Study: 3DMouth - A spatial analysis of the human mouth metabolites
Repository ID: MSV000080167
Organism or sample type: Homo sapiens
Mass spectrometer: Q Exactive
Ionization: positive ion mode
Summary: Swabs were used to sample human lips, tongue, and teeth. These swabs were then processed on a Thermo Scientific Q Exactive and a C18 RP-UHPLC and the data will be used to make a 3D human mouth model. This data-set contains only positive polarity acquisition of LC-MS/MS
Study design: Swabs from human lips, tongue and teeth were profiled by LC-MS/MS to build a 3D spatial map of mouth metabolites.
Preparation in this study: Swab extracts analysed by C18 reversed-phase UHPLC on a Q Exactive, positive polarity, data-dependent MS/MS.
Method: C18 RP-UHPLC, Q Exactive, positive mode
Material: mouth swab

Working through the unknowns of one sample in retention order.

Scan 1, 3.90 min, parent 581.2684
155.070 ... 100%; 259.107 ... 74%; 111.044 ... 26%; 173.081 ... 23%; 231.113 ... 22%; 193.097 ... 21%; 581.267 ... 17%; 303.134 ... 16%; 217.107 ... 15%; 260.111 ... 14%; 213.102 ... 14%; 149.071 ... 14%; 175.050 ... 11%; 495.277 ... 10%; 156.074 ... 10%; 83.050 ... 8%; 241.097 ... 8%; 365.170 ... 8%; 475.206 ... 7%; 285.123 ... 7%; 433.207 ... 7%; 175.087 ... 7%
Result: Candidate ion formulas, none certain: C28H41N2O11+ (96% of fragment height); C35H37N2O6+ (96% of fragment height).

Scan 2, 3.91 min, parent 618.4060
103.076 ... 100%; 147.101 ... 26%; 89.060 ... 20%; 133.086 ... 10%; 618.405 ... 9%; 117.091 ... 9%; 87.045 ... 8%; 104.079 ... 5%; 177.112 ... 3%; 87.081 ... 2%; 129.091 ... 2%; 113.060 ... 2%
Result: Tentatively C=CCOCCOCCOCCOCCOCCOCCOCCOCCOCCOCCOCCOCCOC (C28H56O13, [M+NH4]+). Likely class: Organooxygen compounds. Estimated probability 0.57.
Chance of each structure for C28H56O13 [M+NH4]+: C=CCOCCOCCOCCOCCOCCOCCOCCOCCOCCOCCOCCOCCOC (57%) | COCCOCCOCCOCCOCCOCCOCCOCCOCCOCCOCCOC1CCCCO1 (5%) | C=COCCCOCCOCCOCCOCCOCCOCCOCCOCCOCCOCCOCCOC (3%) | none of these (35%)
Peak assignments: 618.405 precursor | 147.101 C7H15O3+ | 117.091 C6H13O2+ | 103.076 C5H11O2+ | 89.060 C4H9O2+ | 87.045 C4H7O2+

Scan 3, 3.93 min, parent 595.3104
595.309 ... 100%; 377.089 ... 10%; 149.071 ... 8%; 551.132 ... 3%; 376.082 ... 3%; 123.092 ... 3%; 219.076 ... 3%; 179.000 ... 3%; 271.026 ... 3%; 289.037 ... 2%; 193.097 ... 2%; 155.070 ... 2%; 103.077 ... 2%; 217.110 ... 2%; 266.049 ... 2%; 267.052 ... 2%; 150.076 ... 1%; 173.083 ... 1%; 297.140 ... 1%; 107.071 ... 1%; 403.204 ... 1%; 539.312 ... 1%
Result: Composition C26H52KO12+; not identified further. This ion alone may not settle the call.

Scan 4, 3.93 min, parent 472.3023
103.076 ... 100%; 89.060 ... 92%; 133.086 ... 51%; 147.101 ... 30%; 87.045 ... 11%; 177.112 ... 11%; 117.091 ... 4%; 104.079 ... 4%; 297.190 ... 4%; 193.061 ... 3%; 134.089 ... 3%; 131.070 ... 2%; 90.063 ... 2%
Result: Low-mass fragments fit 89.060 C4H9O2+, 87.045 C4H7O2+. Possible markers: 89.060 (polyethylene glycol unit).

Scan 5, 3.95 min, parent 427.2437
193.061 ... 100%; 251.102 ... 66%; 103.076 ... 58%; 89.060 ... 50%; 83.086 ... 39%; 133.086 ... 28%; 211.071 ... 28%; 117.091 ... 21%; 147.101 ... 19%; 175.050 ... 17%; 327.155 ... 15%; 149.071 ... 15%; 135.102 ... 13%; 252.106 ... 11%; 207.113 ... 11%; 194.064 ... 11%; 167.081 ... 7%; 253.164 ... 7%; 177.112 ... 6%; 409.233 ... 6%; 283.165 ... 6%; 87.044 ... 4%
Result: Best ion formula, uncertain: C21H35N2O7+. Estimated probability 0.81.
Peak assignments: 409.233 C21H33N2O6+ | 327.155 C15H23N2O6+ | 283.165 C14H23N2O4+ | 253.164 C11H25O6+ | 251.102 C12H15N2O4+ | 211.071 C9H11N2O4+ | 207.113 C11H15N2O2+ | 193.061 C9H9N2O3+ | 177.112 C8H17O4+ | 175.050 C9H7N2O2+ | 167.081 C8H11N2O2+ | 149.071 C8H9N2O+ | 147.101 C7H15O3+ | 135.102 C6H15O3+ | 117.091 C6H13O2+ | 103.076 C5H11O2+ | 89.060 C4H9O2+ | 87.044 C4H7O2+ | 83.086 C6H11+

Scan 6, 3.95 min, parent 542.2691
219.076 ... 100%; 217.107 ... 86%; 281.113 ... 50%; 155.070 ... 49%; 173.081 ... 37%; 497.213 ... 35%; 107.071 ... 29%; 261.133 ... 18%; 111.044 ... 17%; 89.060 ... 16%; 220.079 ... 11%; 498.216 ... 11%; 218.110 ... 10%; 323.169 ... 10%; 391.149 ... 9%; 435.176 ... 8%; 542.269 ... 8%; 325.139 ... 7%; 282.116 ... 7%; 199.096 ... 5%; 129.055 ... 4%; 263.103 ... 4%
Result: Mass differences fit C2H7N to 497.213. Low-mass fragments fit 107.071 C4H11O3+, 89.060 C4H9O2+. Possible markers: 89.060 (polyethylene glycol unit).

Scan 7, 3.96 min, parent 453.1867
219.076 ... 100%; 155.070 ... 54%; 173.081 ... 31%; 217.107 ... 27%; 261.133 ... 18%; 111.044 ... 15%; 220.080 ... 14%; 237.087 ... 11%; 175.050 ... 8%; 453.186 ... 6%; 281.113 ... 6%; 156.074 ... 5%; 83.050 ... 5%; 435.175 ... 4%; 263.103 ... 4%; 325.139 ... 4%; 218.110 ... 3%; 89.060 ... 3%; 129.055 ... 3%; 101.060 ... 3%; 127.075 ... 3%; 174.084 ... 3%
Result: Candidate ion formulas, none certain: C25H29N2O4S+ (100% of fragment height).

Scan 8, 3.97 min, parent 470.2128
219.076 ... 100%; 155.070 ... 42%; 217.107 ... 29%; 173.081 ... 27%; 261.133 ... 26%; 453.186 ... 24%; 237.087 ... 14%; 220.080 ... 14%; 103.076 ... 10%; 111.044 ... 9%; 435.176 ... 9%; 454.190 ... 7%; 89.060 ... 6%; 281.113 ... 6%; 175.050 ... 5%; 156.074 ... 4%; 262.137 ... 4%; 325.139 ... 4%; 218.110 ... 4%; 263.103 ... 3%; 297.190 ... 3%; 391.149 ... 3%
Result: Mass differences fit NH3 to 453.186. Low-mass fragments fit 89.060 C4H9O2+. Candidate ion formulas, none certain: C25H32N3O4S+ (100% of fragment height); C22H36N3O4S2+ (100% of fragment height).

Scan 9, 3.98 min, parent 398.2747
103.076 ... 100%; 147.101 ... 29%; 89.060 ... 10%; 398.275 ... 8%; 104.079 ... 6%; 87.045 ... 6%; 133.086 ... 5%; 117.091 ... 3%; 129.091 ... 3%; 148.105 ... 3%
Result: Tentatively C=CCOCCOCCOCCOCCOCCOCCOCCOC (C18H36O8, [M+NH4]+). Estimated probability 0.68.
Chance of each structure for C18H36O8 [M+NH4]+: C=CCOCCOCCOCCOCCOCCOCCOCCOC (68%) | none of these (32%)
Peak assignments: 398.275 precursor | 147.101 C7H15O3+ | 103.076 C5H11O2+ | 89.060 C4H9O2+ | 87.045 C4H7O2+

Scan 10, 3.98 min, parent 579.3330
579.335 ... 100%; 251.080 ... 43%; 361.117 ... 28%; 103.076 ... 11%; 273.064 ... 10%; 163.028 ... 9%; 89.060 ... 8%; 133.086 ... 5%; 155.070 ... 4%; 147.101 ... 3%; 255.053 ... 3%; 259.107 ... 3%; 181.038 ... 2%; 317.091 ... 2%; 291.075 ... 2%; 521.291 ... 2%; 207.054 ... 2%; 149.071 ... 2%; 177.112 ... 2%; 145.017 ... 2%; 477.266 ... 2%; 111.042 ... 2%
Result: Best ion formula, uncertain: C26H52NaO12+. Estimated probability 0.53.
Chance of each structure for C26H52O12 [M+Na]+: C=CCOCCOCCOCCOCCOCCOCCOCCOCCOCCOCCOCCOC (12%) | none of these (88%)
Peak assignments: 579.335 precursor | 521.291 C23H46NaO11+ | 291.075 C11H15O9+ | 273.064 C11H13O8+ | 255.053 C11H11O7+ | 251.080 C9H15O8+ | 177.112 C8H17O4+ | 147.101 C7H15O3+ | 103.076 C5H11O2+ | 89.060 C4H9O2+

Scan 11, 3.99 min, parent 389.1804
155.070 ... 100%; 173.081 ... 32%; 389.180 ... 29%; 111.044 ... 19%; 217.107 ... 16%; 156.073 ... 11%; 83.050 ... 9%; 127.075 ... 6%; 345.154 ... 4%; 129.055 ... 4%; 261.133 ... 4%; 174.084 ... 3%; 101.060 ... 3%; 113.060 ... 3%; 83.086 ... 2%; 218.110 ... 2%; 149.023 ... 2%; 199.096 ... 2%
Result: Best ion formula, uncertain: C18H29O9+. Possibly formed in the source. Estimated probability 0.85.
Peak assignments: 389.180 precursor | 345.154 C16H25O8+ | 217.107 C10H17O5+ | 127.075 C7H11O2+ | 111.044 C6H7O2+ | 83.050 C5H7O+

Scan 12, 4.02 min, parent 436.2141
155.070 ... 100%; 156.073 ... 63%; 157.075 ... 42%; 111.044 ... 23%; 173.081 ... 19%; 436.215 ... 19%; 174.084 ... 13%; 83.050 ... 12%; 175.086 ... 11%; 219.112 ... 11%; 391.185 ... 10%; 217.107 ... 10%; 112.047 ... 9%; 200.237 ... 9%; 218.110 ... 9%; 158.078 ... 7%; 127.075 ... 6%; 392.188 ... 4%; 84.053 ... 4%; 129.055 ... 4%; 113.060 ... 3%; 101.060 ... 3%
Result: Probably not a sample metabolite as such: magnesium adduct ion, MgC16H34N3O9+. Estimated probability 0.76.

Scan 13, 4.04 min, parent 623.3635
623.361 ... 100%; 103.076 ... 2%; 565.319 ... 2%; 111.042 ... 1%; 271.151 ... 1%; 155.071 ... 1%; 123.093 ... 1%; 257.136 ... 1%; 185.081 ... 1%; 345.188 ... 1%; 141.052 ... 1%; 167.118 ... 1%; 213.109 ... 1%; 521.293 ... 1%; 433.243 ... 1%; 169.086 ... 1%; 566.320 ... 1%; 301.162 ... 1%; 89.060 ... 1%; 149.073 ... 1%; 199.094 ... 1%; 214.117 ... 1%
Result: Best ion formula, uncertain: C28H56NaO13+. Estimated probability 0.80.
Chance of each structure for C28H56O13 [M+Na]+: C=CCOCCOCCOCCOCCOCCOCCOCCOCCOCCOCCOCCOCCOC (18%) | none of these (82%)
Peak assignments: 623.361 precursor | 433.243 C19H38NaO9+ | 345.188 C15H30NaO7+ | 213.109 C9H18NaO4+ | 199.094 C8H16NaO4+ | 141.052 C5H10NaO3+ | 111.042 C4H8NaO2+ | 103.076 C5H11O2+ | 89.060 C4H9O2+

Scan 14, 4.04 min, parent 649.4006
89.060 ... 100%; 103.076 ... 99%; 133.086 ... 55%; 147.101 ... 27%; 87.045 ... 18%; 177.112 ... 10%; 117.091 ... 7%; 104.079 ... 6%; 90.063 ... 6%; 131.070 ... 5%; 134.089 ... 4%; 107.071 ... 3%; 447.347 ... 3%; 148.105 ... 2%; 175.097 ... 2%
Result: Tentatively COCCOCCOCCOCCOCCOCCOCCOCCOCCOCCOCCOCCOCCOCCO (C29H60O15, [M+H]+). Estimated probability 0.56.
Chance of each structure for C29H60O15 [M+H]+: COCCOCCOCCOCCOCCOCCOCCOCCOCCOCCOCCOCCOCCOCCO (56%) | none of these (44%)
Peak assignments: 177.112 C8H17O4+ | 147.101 C7H15O3+ | 131.070 C6H11O3+ | 117.091 C6H13O2+ | 103.076 C5H11O2+ | 89.060 C4H9O2+ | 87.045 C4H7O2+

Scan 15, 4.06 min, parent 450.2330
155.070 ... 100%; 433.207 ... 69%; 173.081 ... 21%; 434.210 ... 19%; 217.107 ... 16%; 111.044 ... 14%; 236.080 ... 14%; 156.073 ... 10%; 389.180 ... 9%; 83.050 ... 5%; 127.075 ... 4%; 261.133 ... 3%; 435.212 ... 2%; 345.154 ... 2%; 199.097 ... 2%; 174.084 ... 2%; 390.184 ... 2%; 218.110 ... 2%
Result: Likely 1,4,7,14,17,20-hexaoxacyclohexacosane-8,13,21,26-tetrone, O=C1CCCCC(=O)OCCOCCOC(=O)CCCCC(=O)OCCOCCO1 (C20H32O10, [M+NH4]+). Likely class: Carboxylic acids and derivatives. Estimated probability 0.74.
Chance of each structure for C20H32O10 [M+NH4]+: 1,4,7,14,17,20-hexaoxacyclohexacosane-8,13,21,26-tetrone, O=C1CCCCC(=O)OCCOCCOC(=O)CCCCC(=O)OCCOCCO1 (74%) | none of these (26%)
Peak assignments: 433.207 C20H33O10+ | 389.180 C18H29O9+ | 236.080 C8H14NO7+ | 217.107 C10H17O5+ | 111.044 C6H7O2+ | 83.050 C5H7O+

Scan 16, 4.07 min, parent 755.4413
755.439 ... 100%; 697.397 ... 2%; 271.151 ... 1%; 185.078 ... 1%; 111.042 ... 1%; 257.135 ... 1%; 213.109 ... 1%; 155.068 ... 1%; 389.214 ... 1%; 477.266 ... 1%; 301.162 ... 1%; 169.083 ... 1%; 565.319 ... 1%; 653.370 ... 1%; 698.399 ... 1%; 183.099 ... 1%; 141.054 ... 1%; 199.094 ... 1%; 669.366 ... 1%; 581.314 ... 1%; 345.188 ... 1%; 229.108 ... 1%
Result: Best ion formula, uncertain: C34H68NaO16+. Estimated probability 0.71.
Peak assignments: 755.439 precursor | 653.370 C29H58NaO14+ | 581.314 C25H50NaO13+ | 565.319 C25H50NaO12+ | 477.266 C21H42NaO10+ | 213.109 C9H18NaO4+ | 199.094 C8H16NaO4+ | 185.078 C7H14NaO4+ | 183.099 C8H16NaO3+ | 169.083 C7H14NaO3+ | 111.042 C4H8NaO2+

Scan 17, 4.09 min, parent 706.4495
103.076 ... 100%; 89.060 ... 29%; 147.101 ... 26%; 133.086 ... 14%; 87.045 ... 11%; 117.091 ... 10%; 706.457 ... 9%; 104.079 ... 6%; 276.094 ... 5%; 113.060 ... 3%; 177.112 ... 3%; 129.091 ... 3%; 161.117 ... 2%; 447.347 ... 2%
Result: Best ion formula, uncertain: C32H68NO15+. Estimated probability 0.78.
Chance of each structure for C32H64O15 [M+NH4]+: C=CCOCCOCCOCCOCCOCCOCCOCCOCCOCCOCCOCCOCCOCCOCCOC (30%) | COCCOCCOCCOCCOCCOCCOCCOCCOCCOCCOCCOCCOCCOC1CCCCO1 (in silico) (3%) | C=C(C)OCCOCCOCCOCCOCCOCCOCCOCCOCCOCCOCCOCCOCCOCCOC (in silico) (3%) | none of these (64%)
Peak assignments: 706.457 precursor | 276.094 C7H18NO10+ | 147.101 C7H15O3+ | 117.091 C6H13O2+ | 103.076 C5H11O2+ | 89.060 C4H9O2+ | 87.045 C4H7O2+

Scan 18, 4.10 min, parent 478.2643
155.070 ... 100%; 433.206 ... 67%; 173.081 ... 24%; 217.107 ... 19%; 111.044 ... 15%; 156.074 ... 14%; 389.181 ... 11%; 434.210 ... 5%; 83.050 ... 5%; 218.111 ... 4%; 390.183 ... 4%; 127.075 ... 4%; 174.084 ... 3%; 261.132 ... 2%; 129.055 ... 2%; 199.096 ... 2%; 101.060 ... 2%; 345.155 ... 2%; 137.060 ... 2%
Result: Likely formula C22H36O10 ([M+NH4]+, ion C22H40NO10+). A better scan would help confirm this. Estimated probability 0.72.
Peak assignments: 433.206 C20H33O10+ | 389.181 C18H29O9+ | 217.107 C10H17O5+ | 111.044 C6H7O2+ | 83.050 C5H7O+

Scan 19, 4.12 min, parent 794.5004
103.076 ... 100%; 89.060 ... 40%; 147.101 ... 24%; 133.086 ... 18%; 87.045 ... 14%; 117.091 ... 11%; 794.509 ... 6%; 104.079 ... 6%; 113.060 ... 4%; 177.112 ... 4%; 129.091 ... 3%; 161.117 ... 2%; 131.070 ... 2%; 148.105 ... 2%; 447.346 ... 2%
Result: Best ion formula, uncertain: C36H76NO17+. Estimated probability 0.78.
Chance of each structure for C36H72O17 [M+NH4]+: C=CCOCCOCCOCCOCCOCCOCCOCCOCCOCCOCCOCCOCCOCCOCCOCCOCCOC (39%) | C=COCCCOCCOCCOCCOCCOCCOCCOCCOCCOCCOCCOCCOCCOCCOCCOCCOC (6%) | none of these (55%)
Peak assignments: 794.509 precursor | 147.101 C7H15O3+ | 117.091 C6H13O2+ | 113.060 C6H9O2+ | 103.076 C5H11O2+ | 89.060 C4H9O2+ | 87.045 C4H7O2+

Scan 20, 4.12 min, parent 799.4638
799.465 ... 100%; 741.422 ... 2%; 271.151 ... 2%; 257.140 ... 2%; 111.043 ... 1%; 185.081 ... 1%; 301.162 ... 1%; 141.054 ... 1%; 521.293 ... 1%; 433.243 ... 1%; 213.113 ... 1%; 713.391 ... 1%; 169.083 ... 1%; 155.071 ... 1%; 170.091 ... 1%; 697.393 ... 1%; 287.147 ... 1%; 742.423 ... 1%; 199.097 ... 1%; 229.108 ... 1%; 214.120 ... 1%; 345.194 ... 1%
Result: Best ion formula, uncertain: C36H72NaO17+. Estimated probability 0.58.
Chance of each structure for C36H72O17 [M+Na]+: C=CCOCCOCCOCCOCCOCCOCCOCCOCCOCCOCCOCCOCCOCCOCCOCCOCCOC (42%) | C=COCCCOCCOCCOCCOCCOCCOCCOCCOCCOCCOCCOCCOCCOCCOCCOCCOC (3%) | none of these (55%)
Peak assignments: 799.465 precursor | 521.293 C23H46NaO11+ | 169.083 C7H14NaO3+

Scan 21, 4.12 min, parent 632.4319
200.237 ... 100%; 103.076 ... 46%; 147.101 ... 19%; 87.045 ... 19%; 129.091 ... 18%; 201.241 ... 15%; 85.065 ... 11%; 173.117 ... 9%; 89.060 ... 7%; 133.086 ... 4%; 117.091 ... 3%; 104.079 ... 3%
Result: Low-mass fragments fit 89.060 C4H9O2+, 87.045 C4H7O2+. Candidate ion formulas, none certain: C33H63NO8P+ (86% of fragment height); C40H58NO5+ (86% of fragment height).

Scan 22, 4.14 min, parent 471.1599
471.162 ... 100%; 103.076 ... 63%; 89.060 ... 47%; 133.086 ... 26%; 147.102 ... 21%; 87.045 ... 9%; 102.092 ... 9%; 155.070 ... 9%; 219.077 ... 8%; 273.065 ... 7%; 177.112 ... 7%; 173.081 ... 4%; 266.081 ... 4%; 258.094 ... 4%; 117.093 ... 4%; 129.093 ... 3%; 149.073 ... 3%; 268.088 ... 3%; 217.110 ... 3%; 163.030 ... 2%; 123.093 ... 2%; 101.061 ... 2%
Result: Low-mass fragments fit 89.060 C4H9O2+, 87.045 C4H7O2+. Possible markers: 89.060 (polyethylene glycol unit). Candidate ion formulas, none certain: C24H27N2O6S+ (100% of fragment height).
